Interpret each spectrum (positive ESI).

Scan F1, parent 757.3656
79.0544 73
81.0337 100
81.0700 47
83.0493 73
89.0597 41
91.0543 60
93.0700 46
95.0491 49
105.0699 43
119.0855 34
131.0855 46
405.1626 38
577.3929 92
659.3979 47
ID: Low-mass fragments fit 131.0855 C10H11+, 119.0855 C9H11+, 105.0699 C8H9+, 95.0491 C6H7O+, 93.0700 C7H9+, 91.0543 C7H7+, 89.0597 C4H9O2+, 83.0493 C5H7O+, 81.0700 C6H9+, 81.0337 C5H5O+, 79.0544 C6H7+. Often a marker: 91.0543 (benzyl or tropylium), 89.0597 (polyethylene glycol unit); isomers are possible. No confident formula. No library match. Retention 5.4 min.

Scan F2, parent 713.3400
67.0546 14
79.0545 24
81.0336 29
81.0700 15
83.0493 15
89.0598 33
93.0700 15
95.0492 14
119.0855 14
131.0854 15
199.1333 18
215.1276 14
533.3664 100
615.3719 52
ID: Low-mass fragments fit 131.0854 C10H11+, 119.0855 C9H11+, 95.0492 C6H7O+, 93.0700 C7H9+, 89.0598 C4H9O2+, 83.0493 C5H7O+, 81.0700 C6H9+, 81.0336 C5H5O+, 79.0545 C6H7+, 67.0546 C5H7+. Often a marker: 89.0598 (polyethylene glycol unit); isomers are possible. No confident formula. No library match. Retention 5.4 min.

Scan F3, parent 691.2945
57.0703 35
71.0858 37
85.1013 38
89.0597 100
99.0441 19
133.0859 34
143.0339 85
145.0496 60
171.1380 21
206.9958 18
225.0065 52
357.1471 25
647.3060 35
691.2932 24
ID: Neutral losses: CO2 to 647.3060. Low-mass fragments fit 171.1380 C10H19O2+, 99.0441 C5H7O2+, 89.0597 C4H9O2+, 85.1013 C6H13+, 71.0858 C5H11+, 57.0703 C4H9+. Often a marker: 89.0597 (polyethylene glycol unit); isomers are possible. Formula candidates: C36H51O9S2+, score 0.11. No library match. Retention 5.3 min.

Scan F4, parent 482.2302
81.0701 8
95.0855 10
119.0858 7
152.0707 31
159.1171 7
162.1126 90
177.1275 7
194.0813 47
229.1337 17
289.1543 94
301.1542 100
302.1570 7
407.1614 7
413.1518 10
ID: Low-mass fragments fit 162.1126 C7H16NO3+, 159.1171 C12H15+, 152.0707 C8H10NO2+, 119.0858 C9H11+, 95.0855 C7H11+, 81.0701 C6H9+. No confident formula. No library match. Retention 5.4 min.

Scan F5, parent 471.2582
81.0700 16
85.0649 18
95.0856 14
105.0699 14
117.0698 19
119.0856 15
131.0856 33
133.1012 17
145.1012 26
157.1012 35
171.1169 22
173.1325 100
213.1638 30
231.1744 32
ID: Ion formula probably C24H39O9+. Estimated probability 0.62. Retention 5.4 min.
Peak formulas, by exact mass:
81.0700 C6H9+
85.0649 C5H9O+
95.0856 C7H11+
105.0699 C8H9+
117.0698 C9H9+
119.0856 C9H11+
131.0856 C10H11+
145.1012 C11H13+
157.1012 C12H13+
171.1169 C13H15+
173.1325 C13H17+
213.1638 C16H21+
231.1744 C16H23O+

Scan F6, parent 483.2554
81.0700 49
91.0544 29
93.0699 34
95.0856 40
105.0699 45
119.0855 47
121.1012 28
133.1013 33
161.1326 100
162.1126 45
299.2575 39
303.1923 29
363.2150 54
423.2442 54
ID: Neutral losses: C6H12O6 to 303.1923. Low-mass fragments fit 162.1126 C7H16NO3+, 161.1326 C12H17+, 119.0855 C9H11+, 105.0699 C8H9+, 95.0856 C7H11+, 93.0699 C7H9+, 91.0544 C7H7+, 81.0700 C6H9+. Often a marker: 91.0544 (benzyl or tropylium); isomers are possible. No confident formula. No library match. Retention 5.4 min.

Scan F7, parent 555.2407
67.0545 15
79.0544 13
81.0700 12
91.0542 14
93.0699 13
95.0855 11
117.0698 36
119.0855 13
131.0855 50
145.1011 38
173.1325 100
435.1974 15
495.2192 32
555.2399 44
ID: Ion C25H40NaO12+, likely [M+Na]+ of C25H40O12; structure open. Another ion of the same compound would help confirm this. Estimated probability 0.73. Retention 5.4 min.
Peak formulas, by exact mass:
67.0545 C5H7+
79.0544 C6H7+
81.0700 C6H9+
91.0542 C7H7+
93.0699 C7H9+
95.0855 C7H11+
117.0698 C9H9+
119.0855 C9H11+
131.0855 C10H11+
145.1011 C11H13+
173.1325 C13H17+
435.1974 C21H32NaO8+
495.2192 C23H36NaO10+ (C2H4O2 lost)
555.2399 C25H40NaO12+ (precursor)

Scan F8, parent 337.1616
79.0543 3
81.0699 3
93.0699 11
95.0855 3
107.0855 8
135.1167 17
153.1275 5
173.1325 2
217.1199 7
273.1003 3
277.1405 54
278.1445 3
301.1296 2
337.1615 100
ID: Ion C16H26NaO6+, likely [M+Na]+ of C16H26O6; structure open. Estimated probability 0.73. Retention 5.3 min.
Peak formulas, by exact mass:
79.0543 C6H7+
81.0699 C6H9+
93.0699 C7H9+
95.0855 C7H11+
107.0855 C8H11+
135.1167 C10H15+
153.1275 C10H17O+
173.1325 C13H17+
217.1199 C12H18NaO2+
277.1405 C14H22NaO4+ (C2H4O2 lost)
337.1615 C16H26NaO6+ (precursor)
Candidates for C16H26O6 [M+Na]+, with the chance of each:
CC(=O)OCC(C)C1CC(OC(C)=O)C(C)C1COC(C)=O, p=24%
CC(=O)OCC1(C)CCCC(OC(C)=O)C1(C)COC(C)=O, p=11%
CC(=O)OC1CC(C)(C(C)C)CC(OC(C)=O)C1OC(C)=O, p=8%
CC(=O)OCC(OC(C)=O)C(C)(C)C(C=C(C)C)OC(C)=O, p=8%
not listed, p=49%

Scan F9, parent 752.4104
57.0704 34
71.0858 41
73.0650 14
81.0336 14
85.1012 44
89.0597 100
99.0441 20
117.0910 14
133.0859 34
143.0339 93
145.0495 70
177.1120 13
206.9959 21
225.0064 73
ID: Low-mass fragments fit 117.0910 C6H13O2+, 99.0441 C5H7O2+, 89.0597 C4H9O2+, 85.1012 C6H13+, 81.0336 C5H5O+, 73.0650 C4H9O+, 71.0858 C5H11+, 57.0704 C4H9+. Often a marker: 89.0597 (polyethylene glycol unit); isomers are possible. No confident formula. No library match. Retention 5.3 min.

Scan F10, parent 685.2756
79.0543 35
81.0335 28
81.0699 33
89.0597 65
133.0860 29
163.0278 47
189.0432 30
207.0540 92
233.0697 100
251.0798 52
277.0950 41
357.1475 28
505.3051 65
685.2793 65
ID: Low-mass fragments fit 89.0597 C4H9O2+, 81.0699 C6H9+, 81.0335 C5H5O+, 79.0543 C6H7+. Often a marker: 89.0597 (polyethylene glycol unit); isomers are possible. No confident formula. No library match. Retention 5.3 min.

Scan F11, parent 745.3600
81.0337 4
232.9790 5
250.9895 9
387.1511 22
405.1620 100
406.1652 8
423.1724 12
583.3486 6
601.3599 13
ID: Ion formula probably C36H57O16+. This scan alone may not settle the call. Estimated probability 0.67. Retention 5.4 min.
Peak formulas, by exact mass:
81.0337 C5H5O+
387.1511 C14H27O12+
423.1724 C14H31O14+
583.3486 C31H51O10+
601.3599 C31H53O11+

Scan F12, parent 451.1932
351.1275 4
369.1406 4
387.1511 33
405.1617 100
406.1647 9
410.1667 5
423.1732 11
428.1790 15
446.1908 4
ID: Ion formula probably C21H32NaO9+. Another ion of the same compound would help confirm this. Some main peaks are unassigned, so the spectrum may be mixed. Retention 5.3 min.

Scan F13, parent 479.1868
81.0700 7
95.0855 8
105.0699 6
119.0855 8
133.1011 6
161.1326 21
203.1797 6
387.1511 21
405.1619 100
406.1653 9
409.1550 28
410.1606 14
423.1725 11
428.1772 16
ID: Low-mass fragments fit 161.1326 C12H17+, 119.0855 C9H11+, 105.0699 C8H9+, 95.0855 C7H11+, 81.0700 C6H9+. No confident formula. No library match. Retention 5.4 min.

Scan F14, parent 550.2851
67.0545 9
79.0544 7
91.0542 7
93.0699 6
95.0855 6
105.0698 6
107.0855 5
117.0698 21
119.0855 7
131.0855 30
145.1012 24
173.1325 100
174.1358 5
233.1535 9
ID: Ion C25H44NO12+, likely [M+NH4]+ of C25H40O12; structure open. Estimated probability 0.79. Retention 5.4 min.
Peak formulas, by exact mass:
67.0545 C5H7+
79.0544 C6H7+
91.0542 C7H7+
93.0699 C7H9+
95.0855 C7H11+
105.0698 C8H9+
107.0855 C8H11+
117.0698 C9H9+
119.0855 C9H11+
131.0855 C10H11+
145.1012 C11H13+
173.1325 C13H17+
233.1535 C15H21O2+

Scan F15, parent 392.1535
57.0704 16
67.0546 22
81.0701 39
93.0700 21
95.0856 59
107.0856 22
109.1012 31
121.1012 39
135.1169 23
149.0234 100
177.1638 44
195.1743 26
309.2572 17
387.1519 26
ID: Ion formula probably C16H26NO10+. The call may need more than this one scan. Estimated probability 0.55. Retention 5.4 min.
Peak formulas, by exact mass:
57.0704 C4H9+
67.0546 C5H7+
81.0701 C6H9+
93.0700 C7H9+
95.0856 C7H11+
107.0856 C8H11+
109.1012 C8H13+
135.1169 C10H15+
149.0234 C8H5O3+
177.1638 C13H21+
195.1743 C13H23O+

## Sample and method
Organism or sample type: Homo sapiens
Instrument: Q Exactive
Study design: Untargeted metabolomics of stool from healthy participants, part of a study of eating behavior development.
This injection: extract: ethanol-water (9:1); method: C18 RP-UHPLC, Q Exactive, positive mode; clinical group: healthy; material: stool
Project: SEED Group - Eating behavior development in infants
